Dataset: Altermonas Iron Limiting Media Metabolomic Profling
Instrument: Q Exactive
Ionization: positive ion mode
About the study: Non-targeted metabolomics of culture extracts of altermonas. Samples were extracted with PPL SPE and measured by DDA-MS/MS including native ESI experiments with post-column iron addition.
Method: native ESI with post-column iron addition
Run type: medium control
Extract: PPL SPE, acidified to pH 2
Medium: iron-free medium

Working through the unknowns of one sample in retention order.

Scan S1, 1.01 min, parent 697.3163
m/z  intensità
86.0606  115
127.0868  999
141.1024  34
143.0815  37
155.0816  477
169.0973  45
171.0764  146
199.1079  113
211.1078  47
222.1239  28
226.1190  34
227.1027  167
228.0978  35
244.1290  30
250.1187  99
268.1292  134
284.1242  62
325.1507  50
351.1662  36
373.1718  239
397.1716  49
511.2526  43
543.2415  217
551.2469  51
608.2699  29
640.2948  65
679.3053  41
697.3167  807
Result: Tentative composition C29H45N8O12+.
Candidates for C29H44N8O12 [M+H]+, with the chance of each: 0.10 CC(NC(=O)CNC(=O)C(CCC(=O)O)NC(=O)C1CCCN1C(=O)CNC(=O)C1CC(O)CN1C(=O)C1CCCN1C(=O)CN)C(=O)O (in silico); 0.90 something else
Assigned peaks: 697.3167 C29H45N8O12+ precursor; 679.3053 C29H43N8O11+ (H2O lost); 640.2948 C27H42N7O11+ (C2H3NO lost); 543.2415 C22H35N6O10+ (C7H10N2O2 lost); 284.1242 C12H18N3O5+; 268.1292 C12H18N3O4+; 250.1187 C12H16N3O3+; 227.1027 C10H15N2O4+; 211.1078 C10H15N2O3+; 199.1079 C9H15N2O3+; 171.0764 C7H11N2O3+; 169.0973 C8H13N2O2+; 155.0816 C7H11N2O2+; 127.0868 C6H11N2O+; 86.0606 C4H8NO+

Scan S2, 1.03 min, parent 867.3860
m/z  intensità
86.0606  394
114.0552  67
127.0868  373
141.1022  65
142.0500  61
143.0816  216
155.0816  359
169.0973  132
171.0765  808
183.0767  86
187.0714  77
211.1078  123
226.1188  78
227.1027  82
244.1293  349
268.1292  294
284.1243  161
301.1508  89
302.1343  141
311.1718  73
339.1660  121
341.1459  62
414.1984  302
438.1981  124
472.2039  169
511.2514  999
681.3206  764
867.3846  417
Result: Tentative composition C36H55N10O15+.
Assigned peaks: 867.3846 C36H55N10O15+ precursor; 302.1343 C12H20N3O6+; 284.1243 C12H18N3O5+; 268.1292 C12H18N3O4+; 244.1293 C10H18N3O4+; 227.1027 C10H15N2O4+; 226.1188 C10H16N3O3+; 211.1078 C10H15N2O3+; 187.0714 C7H11N2O4+; 183.0767 C8H11N2O3+; 171.0765 C7H11N2O3+; 169.0973 C8H13N2O2+; 155.0816 C7H11N2O2+; 143.0816 C6H11N2O2+; 142.0500 C6H8NO3+; 141.1022 C7H13N2O+; 127.0868 C6H11N2O+; 114.0552 C5H8NO2+; 86.0606 C4H8NO+

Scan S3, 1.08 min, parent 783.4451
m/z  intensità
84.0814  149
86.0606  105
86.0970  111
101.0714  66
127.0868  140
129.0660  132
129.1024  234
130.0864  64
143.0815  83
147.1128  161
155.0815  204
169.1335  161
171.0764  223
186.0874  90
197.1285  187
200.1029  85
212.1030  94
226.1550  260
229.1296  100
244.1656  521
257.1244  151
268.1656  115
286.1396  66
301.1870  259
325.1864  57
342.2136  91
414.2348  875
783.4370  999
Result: Fragments with one fitting formula: 171.0764 C7H11N2O3+, 147.1128 C6H15N2O2+, 143.0815 C6H11N2O2+, 130.0864 C6H12NO2+, 129.1024 C6H13N2O+, 129.0660 C5H9N2O2+, 127.0868 C6H11N2O+, 101.0714 C4H9N2O+, 86.0970 C5H12N+, 86.0606 C4H8NO+, 84.0814 C5H10N+. Possible markers: 84.0814 (lysine or pipecolate immonium).

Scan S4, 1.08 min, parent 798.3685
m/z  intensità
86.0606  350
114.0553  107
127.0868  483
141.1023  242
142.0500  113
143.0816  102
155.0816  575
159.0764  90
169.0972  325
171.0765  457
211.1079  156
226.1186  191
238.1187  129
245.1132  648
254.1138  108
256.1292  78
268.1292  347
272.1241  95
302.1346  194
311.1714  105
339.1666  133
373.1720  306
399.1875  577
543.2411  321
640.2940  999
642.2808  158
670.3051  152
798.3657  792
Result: Fragments with one fitting formula: 171.0765 C7H11N2O3+, 159.0764 C6H11N2O3+, 155.0816 C7H11N2O2+, 143.0816 C6H11N2O2+, 142.0500 C6H8NO3+, 127.0868 C6H11N2O+, 114.0553 C5H8NO2+, 86.0606 C4H8NO+.

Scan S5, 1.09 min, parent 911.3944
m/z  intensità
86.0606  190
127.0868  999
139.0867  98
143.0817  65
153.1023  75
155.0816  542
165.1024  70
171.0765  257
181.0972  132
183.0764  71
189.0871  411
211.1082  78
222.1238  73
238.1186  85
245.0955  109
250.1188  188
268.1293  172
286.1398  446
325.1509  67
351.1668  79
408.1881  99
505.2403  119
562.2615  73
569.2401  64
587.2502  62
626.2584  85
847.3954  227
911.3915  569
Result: Fragments with one fitting formula: 171.0765 C7H11N2O3+, 165.1024 C9H13N2O+, 155.0816 C7H11N2O2+, 143.0817 C6H11N2O2+, 139.0867 C7H11N2O+, 127.0868 C6H11N2O+, 86.0606 C4H8NO+.

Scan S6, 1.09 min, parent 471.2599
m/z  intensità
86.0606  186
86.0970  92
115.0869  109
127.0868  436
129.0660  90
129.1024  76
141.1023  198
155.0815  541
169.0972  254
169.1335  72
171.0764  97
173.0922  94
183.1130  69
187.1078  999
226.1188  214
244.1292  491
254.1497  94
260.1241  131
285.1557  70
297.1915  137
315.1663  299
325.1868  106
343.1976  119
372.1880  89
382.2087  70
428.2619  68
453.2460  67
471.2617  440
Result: Fragments with one fitting formula: 173.0922 C7H13N2O3+, 171.0764 C7H11N2O3+, 129.1024 C6H13N2O+, 129.0660 C5H9N2O2+, 127.0868 C6H11N2O+, 115.0869 C5H11N2O+, 86.0970 C5H12N+, 86.0606 C4H8NO+. Tentative formulas, best first: C25H35N4O5+ (score 0.31, explains 97%).

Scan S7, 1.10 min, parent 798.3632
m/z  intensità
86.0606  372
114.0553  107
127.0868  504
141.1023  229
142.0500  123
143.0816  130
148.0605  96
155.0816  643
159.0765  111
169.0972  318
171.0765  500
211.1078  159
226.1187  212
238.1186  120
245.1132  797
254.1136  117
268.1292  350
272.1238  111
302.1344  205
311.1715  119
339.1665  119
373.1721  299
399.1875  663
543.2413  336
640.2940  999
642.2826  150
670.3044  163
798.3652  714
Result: Fragments with one fitting formula: 171.0765 C7H11N2O3+, 159.0765 C6H11N2O3+, 143.0816 C6H11N2O2+, 142.0500 C6H8NO3+, 127.0868 C6H11N2O+, 114.0553 C5H8NO2+, 86.0606 C4H8NO+.

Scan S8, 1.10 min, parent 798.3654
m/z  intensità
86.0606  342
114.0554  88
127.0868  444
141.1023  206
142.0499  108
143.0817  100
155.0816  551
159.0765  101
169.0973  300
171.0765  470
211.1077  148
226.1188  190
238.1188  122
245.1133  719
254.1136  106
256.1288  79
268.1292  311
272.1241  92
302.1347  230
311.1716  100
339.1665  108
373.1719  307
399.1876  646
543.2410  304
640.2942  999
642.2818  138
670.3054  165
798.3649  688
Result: Fragments with one fitting formula: 171.0765 C7H11N2O3+, 159.0765 C6H11N2O3+, 155.0816 C7H11N2O2+, 143.0817 C6H11N2O2+, 142.0499 C6H8NO3+, 127.0868 C6H11N2O+, 114.0554 C5H8NO2+, 86.0606 C4H8NO+.

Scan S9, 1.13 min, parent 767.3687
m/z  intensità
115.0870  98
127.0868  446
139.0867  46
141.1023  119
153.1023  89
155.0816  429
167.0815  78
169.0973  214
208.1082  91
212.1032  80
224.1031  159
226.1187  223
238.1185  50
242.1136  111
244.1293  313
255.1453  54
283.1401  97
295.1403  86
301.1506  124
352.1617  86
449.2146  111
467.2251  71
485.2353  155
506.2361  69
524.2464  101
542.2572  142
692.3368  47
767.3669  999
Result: Ion C32H51N10O12+, likely [M+H]+ of C32H50N10O12; structure open.
Candidates for C32H50N10O12 [M+H]+, with the chance of each: 0.12 CC(NC(=O)C1CCCN1C(=O)CN)C(=O)NCC(=O)N1CCCC1C(=O)NC(CO)C(=O)NCC(=O)N1CCCC1C(=O)NC(C)C(=O)NCC(=O)O (in silico); 0.88 something else
Assigned peaks: 767.3669 C32H51N10O12+ precursor; 692.3368 C30H46N9O10+ (C2H5NO2 lost); 542.2572 C22H36N7O9+; 244.1293 C10H18N3O4+; 242.1136 C10H16N3O4+; 238.1185 C11H16N3O3+; 226.1187 C10H16N3O3+; 224.1031 C10H14N3O3+; 212.1032 C9H14N3O3+; 208.1082 C10H14N3O2+; 169.0973 C8H13N2O2+; 167.0815 C8H11N2O2+; 155.0816 C7H11N2O2+; 153.1023 C8H13N2O+; 141.1023 C7H13N2O+; 139.0867 C7H11N2O+; 127.0868 C6H11N2O+; 115.0870 C5H11N2O+

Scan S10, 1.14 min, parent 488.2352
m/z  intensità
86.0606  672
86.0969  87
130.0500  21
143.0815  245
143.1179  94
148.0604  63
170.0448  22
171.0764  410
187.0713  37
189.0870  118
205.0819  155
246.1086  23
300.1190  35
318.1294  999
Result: [M+H]+ of C20H33N5O9; a weak lead is CC(C)CC(NC(=O)CN)C(=O)N1CC(O)CC1C(=O)NCC(=O)NC(CCC(=O)O)C(=O)O or something close to it.
Candidates for C20H33N5O9 [M+H]+, with the chance of each: 0.41 CC(C)CC(NC(=O)CN)C(=O)N1CC(O)CC1C(=O)NCC(=O)NC(CCC(=O)O)C(=O)O; 0.04 CCC(C)C(NC(=O)CN)C(=O)N1CC(O)CC1C(=O)NCC(=O)NC(CCC(=O)O)C(=O)O (in silico); 0.55 something else
Assigned peaks: 318.1294 C12H20N3O7+ (C8H14N2O2 lost); 205.0819 C7H13N2O5+; 189.0870 C7H13N2O4+; 171.0764 C7H11N2O3+; 148.0604 C5H10NO4+; 143.1179 C7H15N2O+; 143.0815 C6H11N2O2+; 86.0969 C5H12N+; 86.0606 C4H8NO+

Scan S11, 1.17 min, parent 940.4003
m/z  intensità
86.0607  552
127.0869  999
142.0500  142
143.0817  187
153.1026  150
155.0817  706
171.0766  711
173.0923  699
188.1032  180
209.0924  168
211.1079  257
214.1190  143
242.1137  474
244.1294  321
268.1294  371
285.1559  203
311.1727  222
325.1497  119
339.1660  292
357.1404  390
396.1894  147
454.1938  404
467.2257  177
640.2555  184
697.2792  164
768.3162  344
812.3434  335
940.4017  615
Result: Fragments with one fitting formula: 173.0923 C7H13N2O3+, 171.0766 C7H11N2O3+, 155.0817 C7H11N2O2+, 153.1026 C8H13N2O+, 143.0817 C6H11N2O2+, 142.0500 C6H8NO3+, 127.0869 C6H11N2O+, 86.0607 C4H8NO+.

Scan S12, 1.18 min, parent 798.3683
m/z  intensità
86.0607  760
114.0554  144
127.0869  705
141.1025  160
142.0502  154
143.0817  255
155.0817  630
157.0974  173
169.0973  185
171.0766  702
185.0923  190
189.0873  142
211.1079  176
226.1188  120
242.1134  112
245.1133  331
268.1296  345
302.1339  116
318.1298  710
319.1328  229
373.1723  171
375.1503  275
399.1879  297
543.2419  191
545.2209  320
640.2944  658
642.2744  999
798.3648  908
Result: Fragments with one fitting formula: 171.0766 C7H11N2O3+, 157.0974 C7H13N2O2+, 155.0817 C7H11N2O2+, 143.0817 C6H11N2O2+, 142.0502 C6H8NO3+, 141.1025 C7H13N2O+, 127.0869 C6H11N2O+, 114.0554 C5H8NO2+, 86.0607 C4H8NO+.

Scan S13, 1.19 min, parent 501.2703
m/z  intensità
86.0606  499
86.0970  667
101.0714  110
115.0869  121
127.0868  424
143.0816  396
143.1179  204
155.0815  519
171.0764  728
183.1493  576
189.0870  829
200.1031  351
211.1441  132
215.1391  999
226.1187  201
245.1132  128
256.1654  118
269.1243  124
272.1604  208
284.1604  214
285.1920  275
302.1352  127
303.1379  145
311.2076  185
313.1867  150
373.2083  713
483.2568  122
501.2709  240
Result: Fragments with one fitting formula: 171.0764 C7H11N2O3+, 143.0816 C6H11N2O2+, 127.0868 C6H11N2O+, 115.0869 C5H11N2O+, 101.0714 C4H9N2O+, 86.0970 C5H12N+, 86.0606 C4H8NO+. Possible markers: 86.0970 (leucine or isoleucine immonium). Tentative formulas, best first: C26H37N4O6+ (score 0.20, explains 97%).

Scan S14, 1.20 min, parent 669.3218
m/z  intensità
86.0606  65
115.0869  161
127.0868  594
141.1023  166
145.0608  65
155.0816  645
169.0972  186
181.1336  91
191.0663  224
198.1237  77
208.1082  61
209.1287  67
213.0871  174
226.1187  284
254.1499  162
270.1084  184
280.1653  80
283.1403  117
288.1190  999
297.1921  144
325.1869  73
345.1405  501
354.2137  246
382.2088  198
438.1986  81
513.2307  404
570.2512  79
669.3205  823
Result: Tentative composition C28H45N8O11+.
Assigned peaks: 669.3205 C28H45N8O11+ precursor; 570.2512 C23H36N7O10+ (C5H9NO lost); 513.2307 C21H33N6O9+ (C7H12N2O2 lost); 288.1190 C11H18N3O6+; 280.1653 C14H22N3O3+; 270.1084 C11H16N3O5+; 254.1499 C12H20N3O3+; 226.1187 C10H16N3O3+; 213.0871 C9H13N2O4+; 209.1287 C11H17N2O2+; 208.1082 C10H14N3O2+; 198.1237 C9H16N3O2+; 191.0663 C6H11N2O5+; 181.1336 C10H17N2O+; 169.0972 C8H13N2O2+; 155.0816 C7H11N2O2+; 145.0608 C5H9N2O3+; 141.1023 C7H13N2O+; 127.0868 C6H11N2O+; 115.0869 C5H11N2O+; 86.0606 C4H8NO+

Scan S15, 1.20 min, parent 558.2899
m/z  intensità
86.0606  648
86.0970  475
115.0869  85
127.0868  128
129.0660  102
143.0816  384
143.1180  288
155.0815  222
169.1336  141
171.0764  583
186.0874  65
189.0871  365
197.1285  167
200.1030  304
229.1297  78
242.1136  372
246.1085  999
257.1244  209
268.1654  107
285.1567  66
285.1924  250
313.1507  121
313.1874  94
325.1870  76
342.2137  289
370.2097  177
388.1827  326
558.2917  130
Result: Tentative composition C23H40N7O9+. A better scan would help confirm this.
Assigned peaks: 558.2917 C23H40N7O9+ precursor; 388.1827 C15H26N5O7+ (C8H14N2O2 lost); 370.2097 C16H28N5O5+ (C7H12N2O4 lost); 285.1924 C13H25N4O3+; 285.1567 C12H21N4O4+; 268.1654 C13H22N3O3+; 246.1085 C9H16N3O5+; 242.1136 C10H16N3O4+; 229.1297 C9H17N4O3+; 200.1030 C8H14N3O3+; 197.1285 C10H17N2O2+; 189.0871 C7H13N2O4+; 186.0874 C7H12N3O3+; 171.0764 C7H11N2O3+; 169.1336 C9H17N2O+; 155.0815 C7H11N2O2+; 143.1180 C7H15N2O+; 143.0816 C6H11N2O2+; 129.0660 C5H9N2O2+; 127.0868 C6H11N2O+; 115.0869 C5H11N2O+; 86.0970 C5H12N+; 86.0606 C4H8NO+

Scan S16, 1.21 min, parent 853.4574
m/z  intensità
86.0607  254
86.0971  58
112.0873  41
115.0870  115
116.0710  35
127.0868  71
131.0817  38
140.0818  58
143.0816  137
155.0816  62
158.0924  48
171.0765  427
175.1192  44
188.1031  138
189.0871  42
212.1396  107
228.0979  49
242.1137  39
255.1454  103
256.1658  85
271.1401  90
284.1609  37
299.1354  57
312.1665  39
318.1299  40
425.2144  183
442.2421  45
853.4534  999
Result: Tentative composition C36H61N12O12+.
Assigned peaks: 853.4534 C36H61N12O12+ precursor; 256.1658 C12H22N3O3+; 242.1137 C10H16N3O4+; 228.0979 C9H14N3O4+; 212.1396 C10H18N3O2+; 189.0871 C7H13N2O4+; 188.1031 C7H14N3O3+; 175.1192 C6H15N4O2+; 171.0765 C7H11N2O3+; 158.0924 C6H12N3O2+; 155.0816 C7H11N2O2+; 143.0816 C6H11N2O2+; 140.0818 C6H10N3O+; 131.0817 C5H11N2O2+; 127.0868 C6H11N2O+; 116.0710 C5H10NO2+; 115.0870 C5H11N2O+; 112.0873 C5H10N3+; 86.0971 C5H12N+; 86.0607 C4H8NO+

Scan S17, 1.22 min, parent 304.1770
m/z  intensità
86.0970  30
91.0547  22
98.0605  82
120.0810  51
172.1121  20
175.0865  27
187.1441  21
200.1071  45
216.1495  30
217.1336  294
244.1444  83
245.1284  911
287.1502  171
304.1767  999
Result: [M+H]+ of C15H21N5O2; a weak lead is N=C(N)NCCCC1NC(=O)C(Cc2ccccc2)NC1=O or something close to it.
Candidates for C15H21N5O2 [M+H]+, with the chance of each: 0.58 N=C(N)NCCCC1NC(=O)C(Cc2ccccc2)NC1=O; 0.42 something else
Assigned peaks: 304.1767 C15H22N5O2+ precursor; 287.1502 C15H19N4O2+ (NH3 lost); 245.1284 C14H17N2O2+ (CH5N3 lost); 244.1444 C14H18N3O+ (CH4N2O lost); 217.1336 C13H17N2O+ (C2H5N3O lost); 200.1071 C13H14NO+ (C2H8N4O lost); 120.0810 C8H10N+ (C7H12N4O2 lost); 98.0605 C5H8NO+

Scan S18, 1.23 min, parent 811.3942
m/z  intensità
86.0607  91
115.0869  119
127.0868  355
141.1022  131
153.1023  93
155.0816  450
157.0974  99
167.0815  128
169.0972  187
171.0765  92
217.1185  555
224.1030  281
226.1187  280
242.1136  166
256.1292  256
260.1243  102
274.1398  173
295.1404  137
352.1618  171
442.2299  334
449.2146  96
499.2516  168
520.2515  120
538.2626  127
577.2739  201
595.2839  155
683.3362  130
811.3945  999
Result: Ion C34H55N10O13+, likely [M+H]+ of C34H54N10O13; structure open.
Candidates for C34H54N10O13 [M+H]+, with the chance of each: 0.13 CC(N)C(=O)NCC(=O)N1CCCC1C(=O)NC(CO)C(=O)NCC(=O)N1CCCC1C(=O)NC(C)C(=O)NCC(=O)N1CCCC1C(=O)NC(C(=O)O)C(C)O (in silico); 0.87 something else
Assigned peaks: 811.3945 C34H55N10O13+ precursor; 274.1398 C11H20N3O5+; 260.1243 C10H18N3O5+; 256.1292 C11H18N3O4+; 242.1136 C10H16N3O4+; 226.1187 C10H16N3O3+; 224.1030 C10H14N3O3+; 217.1185 C9H17N2O4+; 171.0765 C7H11N2O3+; 169.0972 C8H13N2O2+; 167.0815 C8H11N2O2+; 157.0974 C7H13N2O2+; 155.0816 C7H11N2O2+; 153.1023 C8H13N2O+; 141.1022 C7H13N2O+; 127.0868 C6H11N2O+; 115.0869 C5H11N2O+; 86.0607 C4H8NO+

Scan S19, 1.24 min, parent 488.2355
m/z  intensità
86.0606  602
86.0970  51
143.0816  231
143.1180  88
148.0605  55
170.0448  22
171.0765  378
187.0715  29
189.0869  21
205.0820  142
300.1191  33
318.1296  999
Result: [M+H]+ of C20H33N5O9; a weak lead is CC(C)CC(NC(=O)CN)C(=O)N1CC(O)CC1C(=O)NCC(=O)NC(CCC(=O)O)C(=O)O or something close to it. Likely class: Carboxylic acids and derivatives.
Candidates for C20H33N5O9 [M+H]+, with the chance of each: 0.41 CC(C)CC(NC(=O)CN)C(=O)N1CC(O)CC1C(=O)NCC(=O)NC(CCC(=O)O)C(=O)O; 0.04 CCC(C)C(NC(=O)CN)C(=O)N1CC(O)CC1C(=O)NCC(=O)NC(CCC(=O)O)C(=O)O (in silico); 0.55 something else
Assigned peaks: 318.1296 C12H20N3O7+ (C8H14N2O2 lost); 205.0820 C7H13N2O5+; 171.0765 C7H11N2O3+; 148.0605 C5H10NO4+; 143.1180 C7H15N2O+; 143.0816 C6H11N2O2+; 86.0970 C5H12N+; 86.0606 C4H8NO+
